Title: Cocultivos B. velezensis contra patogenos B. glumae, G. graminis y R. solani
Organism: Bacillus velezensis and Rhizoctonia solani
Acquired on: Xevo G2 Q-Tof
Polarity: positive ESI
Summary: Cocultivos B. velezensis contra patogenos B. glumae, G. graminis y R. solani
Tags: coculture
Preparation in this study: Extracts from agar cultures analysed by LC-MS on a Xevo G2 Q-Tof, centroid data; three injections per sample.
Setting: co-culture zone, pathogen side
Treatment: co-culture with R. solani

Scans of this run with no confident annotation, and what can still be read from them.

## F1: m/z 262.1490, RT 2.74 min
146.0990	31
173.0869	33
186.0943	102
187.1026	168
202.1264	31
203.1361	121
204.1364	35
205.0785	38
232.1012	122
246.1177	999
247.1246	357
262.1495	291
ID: Tentative formulas, best first: C12H24NO3S+, score 0.17.

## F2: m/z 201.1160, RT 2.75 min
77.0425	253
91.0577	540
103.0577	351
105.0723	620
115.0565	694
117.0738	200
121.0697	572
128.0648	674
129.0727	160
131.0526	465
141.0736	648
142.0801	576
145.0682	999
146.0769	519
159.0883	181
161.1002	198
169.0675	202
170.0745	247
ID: Precursor loses CH5N to 170.0745.

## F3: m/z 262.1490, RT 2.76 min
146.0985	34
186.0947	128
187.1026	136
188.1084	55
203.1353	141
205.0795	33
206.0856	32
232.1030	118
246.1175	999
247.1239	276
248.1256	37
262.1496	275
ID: Tentative formulas, best first: C12H24NO3S+, score 0.23.

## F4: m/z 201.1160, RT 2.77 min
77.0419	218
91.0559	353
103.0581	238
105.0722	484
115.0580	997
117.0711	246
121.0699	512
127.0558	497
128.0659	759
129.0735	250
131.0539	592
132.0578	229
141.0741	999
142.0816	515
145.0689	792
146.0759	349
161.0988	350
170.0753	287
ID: By mass alone: 127.0558 C10H7+.

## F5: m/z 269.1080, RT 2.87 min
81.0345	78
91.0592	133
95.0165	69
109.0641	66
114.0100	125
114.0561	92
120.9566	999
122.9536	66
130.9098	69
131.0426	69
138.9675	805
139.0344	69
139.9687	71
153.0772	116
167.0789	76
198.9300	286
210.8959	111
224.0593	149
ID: By mass alone: 114.0561 C5H8NO2+, 81.0345 C5H5O+.

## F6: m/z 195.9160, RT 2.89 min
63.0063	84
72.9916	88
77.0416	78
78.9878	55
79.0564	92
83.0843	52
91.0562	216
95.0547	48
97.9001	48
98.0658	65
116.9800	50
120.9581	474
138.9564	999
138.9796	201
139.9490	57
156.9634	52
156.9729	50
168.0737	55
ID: Likely inorganic or metal-containing ion. This scan alone may not settle the call.

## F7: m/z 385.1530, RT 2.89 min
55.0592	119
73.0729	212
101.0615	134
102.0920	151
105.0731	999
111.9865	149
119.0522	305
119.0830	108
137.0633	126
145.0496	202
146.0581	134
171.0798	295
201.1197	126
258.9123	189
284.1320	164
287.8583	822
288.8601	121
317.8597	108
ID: By mass alone: 102.0920 C5H12NO+.

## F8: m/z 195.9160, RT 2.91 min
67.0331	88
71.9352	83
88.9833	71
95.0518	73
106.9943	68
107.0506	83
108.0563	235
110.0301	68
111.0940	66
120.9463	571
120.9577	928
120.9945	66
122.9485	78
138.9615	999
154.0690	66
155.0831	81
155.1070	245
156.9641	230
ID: Likely inorganic or metal-containing ion. This scan alone may not settle the call.

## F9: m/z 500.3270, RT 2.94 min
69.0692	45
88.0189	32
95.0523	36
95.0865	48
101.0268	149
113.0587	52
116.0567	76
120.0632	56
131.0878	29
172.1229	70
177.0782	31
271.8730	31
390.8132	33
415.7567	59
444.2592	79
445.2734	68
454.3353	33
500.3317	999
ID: By mass alone: 95.0865 C7H11+.

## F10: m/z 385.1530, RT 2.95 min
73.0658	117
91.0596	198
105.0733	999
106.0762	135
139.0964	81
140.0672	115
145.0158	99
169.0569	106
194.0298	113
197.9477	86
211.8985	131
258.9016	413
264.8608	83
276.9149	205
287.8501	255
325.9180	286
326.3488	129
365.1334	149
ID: By mass alone: 73.0658 C4H9O+.

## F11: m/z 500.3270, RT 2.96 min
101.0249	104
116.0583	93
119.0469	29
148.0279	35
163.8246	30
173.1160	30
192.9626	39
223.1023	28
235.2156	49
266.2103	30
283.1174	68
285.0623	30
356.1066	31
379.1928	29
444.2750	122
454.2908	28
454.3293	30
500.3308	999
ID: Unassigned.

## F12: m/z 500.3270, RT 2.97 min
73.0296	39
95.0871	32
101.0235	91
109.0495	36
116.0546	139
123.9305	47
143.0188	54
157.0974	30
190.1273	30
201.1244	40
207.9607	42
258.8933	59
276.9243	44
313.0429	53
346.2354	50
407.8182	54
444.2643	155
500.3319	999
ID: Precursor loses C4H8 to 444.2643. By mass alone: 101.0235 C4H5O3+, 73.0296 C3H5O2+.

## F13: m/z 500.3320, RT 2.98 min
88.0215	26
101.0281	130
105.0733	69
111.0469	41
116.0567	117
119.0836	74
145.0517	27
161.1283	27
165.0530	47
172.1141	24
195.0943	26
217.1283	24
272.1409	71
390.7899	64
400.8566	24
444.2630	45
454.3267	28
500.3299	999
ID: Precursor loses CH2O2 to 454.3267. By mass alone: 172.1141 C12H14N+.

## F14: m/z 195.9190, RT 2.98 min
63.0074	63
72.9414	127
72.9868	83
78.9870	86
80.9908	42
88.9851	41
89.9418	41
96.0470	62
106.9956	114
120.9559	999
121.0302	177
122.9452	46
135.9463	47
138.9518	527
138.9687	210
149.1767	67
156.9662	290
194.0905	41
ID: Likely inorganic or metal-containing ion.

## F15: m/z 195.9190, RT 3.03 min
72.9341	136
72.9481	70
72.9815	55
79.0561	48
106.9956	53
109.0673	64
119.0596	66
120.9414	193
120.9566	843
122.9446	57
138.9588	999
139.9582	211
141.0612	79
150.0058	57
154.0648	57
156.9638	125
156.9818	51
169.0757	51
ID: Likely inorganic or metal-containing ion. This scan alone may not settle the call.
